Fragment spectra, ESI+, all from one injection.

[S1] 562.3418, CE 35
strong (>30%): 73.0281 [C3H5O2+] 87.0437 [C4H7O2+] 89.0593 [C4H9O2+] 133.0852 [C6H13O3+]
medium (5-30%): 96.9974 107.9473 111.0896 163.8803 200.0080 215.7950 238.1089 249.1235 304.8663 533.3930
Result: Ion C24H52NO13+, likely [M+NH4]+ of C24H48O13; structure open. A better scan would help confirm this. Estimated probability 0.87. RT 3.6 min.
Chance of each structure for C24H48O13 [M+NH4]+: COC(=O)CCOCCOCCOCCOCCOCCOCCOCCOCCOCCOCCO (33%) | O=C(O)CCCOCCOCCOCCOCCOCCOCCOCCOCCOCCOCCO (in silico) (3%) | none of these (64%)

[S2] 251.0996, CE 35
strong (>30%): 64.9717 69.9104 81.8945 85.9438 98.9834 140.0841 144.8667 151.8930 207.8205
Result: Composition C10H16N2NaO4+; not identified further. Another ion of the same compound would help confirm this. Some main peaks are unassigned, so the spectrum may be mixed. RT 3.6 min.

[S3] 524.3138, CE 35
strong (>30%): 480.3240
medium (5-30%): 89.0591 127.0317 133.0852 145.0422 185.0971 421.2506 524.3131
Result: Neutral losses: CO2 to 480.3240. Formula candidates: C27H46N3O5S+ 0.55. If right, neutral C27H45N3O5S, [M+H]+. If C27H46N3O5S+: peaks explained: 480.3240 C26H46N3O3S+, 421.2506 C23H37N2O3S+, 145.0422 C5H9N2OS+, 127.0317 C5H7N2S+. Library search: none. RT 3.7 min.

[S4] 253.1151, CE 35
strong (>30%): 253.1148 [C10H18N2NaO4+ precursor]
medium (5-30%): 98.9836 194.0779 [C8H13NNaO3+ (loss of C2H5NO)]
weak (<5%): 193.1743
Result: Best ion formula, uncertain: C10H18N2NaO4+. Estimated probability 0.87. RT 3.7 min.

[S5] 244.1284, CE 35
strong (>30%): 59.0489 [C3H7O+] 101.0592 [C5H9O2+] 182.0915 [C8H12N3O2+ (loss of C2H6O2)] 212.1023 [C9H14N3O3+ (loss of CH4O)] 214.1179 [C9H16N3O3+ (loss of CH2O)] 244.1286 [C10H18N3O4+ precursor]
medium (5-30%): 57.0718 60.0440 [C2H6NO+] 70.0647 [C4H8N+] 72.0805 [C4H10N+] 74.0596 [C3H8NO+] 86.0595 [C4H8NO+] 91.1277 98.0596 [C5H8NO+] 109.1195 129.1020 [C6H13N2O+] 129.9280 167.0812 [C8H11N2O2+ (loss of C2H7NO2)] 196.1074 [C9H14N3O2+ (loss of CH4O2)] 207.9477 220.9959
Result: Ion C10H18N3O4+, likely [M+H]+ of C10H17N3O4; structure open. Estimated probability 0.72. RT 3.7 min.

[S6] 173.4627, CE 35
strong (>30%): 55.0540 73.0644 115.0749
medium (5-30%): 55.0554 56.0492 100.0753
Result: No confident formula. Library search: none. The spectrum may be mixed. RT 3.7 min.

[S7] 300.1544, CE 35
strong (>30%): 70.0647 [C4H8N+] 89.0593 [C4H9O2+] 98.0596 [C5H8NO+] 133.0854 [C6H13O3+] 197.1283 [C10H17N2O2+] 283.1743
medium (5-30%): 60.0066 83.0204 94.8562 104.1274 110.9275 126.0543 [C6H8NO2+] 136.1782 164.0577 [C8H8N2O2+•] 174.8689 177.1115 [C8H17O4+] 183.0761 [C8H11N2O3+] 187.1438 [C9H19N2O2+] 225.0649
Result: Ion C13H22N3O5+, likely [M+H]+ of C13H21N3O5; structure open. Likely class: Carboxylic acids and derivatives. Estimated probability 0.89. The spectrum may be mixed. RT 3.8 min.
Chance of each structure for C13H21N3O5 [M+H]+: CC(C)C(NC(=O)C1CCCN1C=O)C(=O)NCC(=O)O (in silico) (14%) | CC(C)C(NC(=O)CNC(=O)C1CCCN1C=O)C(=O)O (in silico) (7%) | none of these (79%)

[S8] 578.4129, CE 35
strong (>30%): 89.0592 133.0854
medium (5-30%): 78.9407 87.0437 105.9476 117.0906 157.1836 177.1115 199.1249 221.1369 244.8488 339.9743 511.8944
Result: No confident formula. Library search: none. The spectrum may be mixed. RT 3.8 min.

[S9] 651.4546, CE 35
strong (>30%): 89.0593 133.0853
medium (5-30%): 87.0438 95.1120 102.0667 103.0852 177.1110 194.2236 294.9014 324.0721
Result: No confident formula. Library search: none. RT 3.8 min.

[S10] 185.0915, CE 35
strong (>30%): 68.0491 [C4H6N+] 116.9715 117.9792
medium (5-30%): 57.9346 58.9423 70.0617 70.0648 [C4H8N+] 71.0680 75.9448 82.0456 82.0646 [C5H8N+] 93.0586 98.9608 99.9688 111.0911 [C6H11N2+ (loss of C2H2O3)] 134.0119 139.0861 [C7H11N2O+ (loss of CH2O2)] 139.9872 167.1002
Result: Best ion formula, uncertain: C8H13N2O3+. Likely class: Carboxylic acids and derivatives. Estimated probability 0.84. RT 3.9 min.
Chance of each structure for C8H12N2O3 [M+H]+: CC(NC(=O)C1CC=CN1)C(=O)O (in silico) (15%) | S,R,R-cyclo(Ala, OHPro), CC1N=C(O)C2CC(O)CN2C1=O (4%) | NC1CC2CCC(C(=O)O)N2C1=O (4%) | none of these (77%)

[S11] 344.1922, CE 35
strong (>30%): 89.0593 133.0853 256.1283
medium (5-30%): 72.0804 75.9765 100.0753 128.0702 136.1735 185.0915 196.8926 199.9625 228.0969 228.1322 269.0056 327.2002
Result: No confident formula. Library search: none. The spectrum may be mixed. RT 4.0 min.

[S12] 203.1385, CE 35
strong (>30%): 55.0539 [C4H7+] 61.0393 83.0487 [C5H7O+] 85.0392 [C3H5N2O+] 107.0852 [C8H11+ (loss of CH8N2O3)] 125.0956 [C8H13O+ (loss of CH6N2O2)] 142.1220 [C8H16NO+ (loss of CH3NO2)] 203.1389 [C9H19N2O3+ precursor]
medium (5-30%): 61.9066 68.0491 [C4H6N+] 72.0438 [C3H6NO+] 79.0539 [C6H7+] 89.0341 [C2H5N2O2+] 102.0062 109.1112 124.1118 [C8H14N+ (loss of CH5NO3)] 164.9805 168.9829 184.0217
Result: Ion C9H19N2O3+, likely [M+H]+ of C9H18N2O3; structure open. Estimated probability 0.87. RT 4.1 min.

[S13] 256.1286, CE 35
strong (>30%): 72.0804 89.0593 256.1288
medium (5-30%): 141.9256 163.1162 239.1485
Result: Formula candidates: C11H18N3O4+ 0.15. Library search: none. RT 4.1 min.

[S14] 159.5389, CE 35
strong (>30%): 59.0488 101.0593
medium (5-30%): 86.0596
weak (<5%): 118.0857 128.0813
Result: No confident formula. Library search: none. The spectrum may be mixed. RT 4.1 min.

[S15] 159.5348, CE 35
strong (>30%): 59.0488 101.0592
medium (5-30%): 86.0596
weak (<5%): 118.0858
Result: No confident formula. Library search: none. The spectrum may be mixed. RT 4.1 min.

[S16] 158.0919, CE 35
strong (>30%): 84.0552 [C3H6N3+ (loss of C3H6O2)]
medium (5-30%): 99.0436 [C5H7O2+ (loss of CH5N3)] 99.0801 158.0918 [C6H12N3O2+ precursor]
weak (<5%): 56.0493 [C3H6N+] 58.0648
Result: Ion C6H12N3O2+, likely [M+H]+ of C6H11N3O2; structure open. Estimated probability 0.89. RT 4.3 min.

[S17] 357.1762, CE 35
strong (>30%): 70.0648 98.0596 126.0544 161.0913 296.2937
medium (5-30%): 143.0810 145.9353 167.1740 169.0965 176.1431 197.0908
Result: No confident formula. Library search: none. RT 4.3 min.

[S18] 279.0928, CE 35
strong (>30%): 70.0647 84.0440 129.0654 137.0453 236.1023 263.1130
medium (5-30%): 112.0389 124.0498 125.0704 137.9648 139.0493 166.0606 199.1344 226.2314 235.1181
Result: No confident formula. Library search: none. RT 4.3 min.

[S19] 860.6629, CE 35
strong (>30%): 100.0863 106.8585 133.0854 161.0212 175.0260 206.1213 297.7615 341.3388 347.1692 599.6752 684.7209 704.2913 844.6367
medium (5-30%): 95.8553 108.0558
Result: No confident formula. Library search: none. RT 4.4 min.

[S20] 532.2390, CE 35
strong (>30%): 136.0752 [C8H10NO+]
medium (5-30%): 85.0833 86.0961 [C5H12N+] 99.0548 [C4H7N2O+] 107.0490 [C7H7O+] 139.8583 142.0082 154.8320 197.1276 [C10H17N2O2+] 205.0963 [C11H13N2O2+] 273.9986 429.2137 527.2853
Result: Ion C25H34N5O8+, likely [M+H]+ of C25H33N5O8; structure open. Likely class: Polypeptides. A better scan would help confirm this. Estimated probability 0.89. RT 4.4 min.
Chance of each structure for C25H33N5O8 [M+H]+: C=C(NC(=O)C(CC(C)C)NC(=O)C1CCC(=O)N1)C(=O)NC(Cc1ccc(O)cc1)C(=O)NCC(=O)O (in silico) (8%) | C=C(NC(=O)C(NC(=O)C1CCC(=O)N1)C(C)CC)C(=O)NC(Cc1ccc(O)cc1)C(=O)NCC(=O)O (in silico) (7%) | none of these (85%)

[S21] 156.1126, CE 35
strong (>30%): 98.0708 [C4H8N3+ (loss of C3H6O)] 156.1126 [C7H14N3O+ precursor]
medium (5-30%): 58.0649 [C3H8N+ (loss of C4H6N2O)] 65.9638 84.9014 85.9239 111.0913 [C6H11N2+ (loss of CH3NO)]
Result: Ion C7H14N3O+, likely [M+H]+ of C7H13N3O; structure open. Estimated probability 0.89. RT 4.4 min.

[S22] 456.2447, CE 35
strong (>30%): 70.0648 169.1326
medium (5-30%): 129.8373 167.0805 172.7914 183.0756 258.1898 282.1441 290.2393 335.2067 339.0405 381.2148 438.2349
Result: No confident formula. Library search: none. RT 4.5 min.

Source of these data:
Source: Homo sapiens
Instrument: Obitrap ID-X Tribrid
This injection: time: 790 days post-mortem; clinical group: deceased body donor; material: tibial bone; decomposition stage: Skeletonised; method: HILIC, positive ESI, metabolomics
Project: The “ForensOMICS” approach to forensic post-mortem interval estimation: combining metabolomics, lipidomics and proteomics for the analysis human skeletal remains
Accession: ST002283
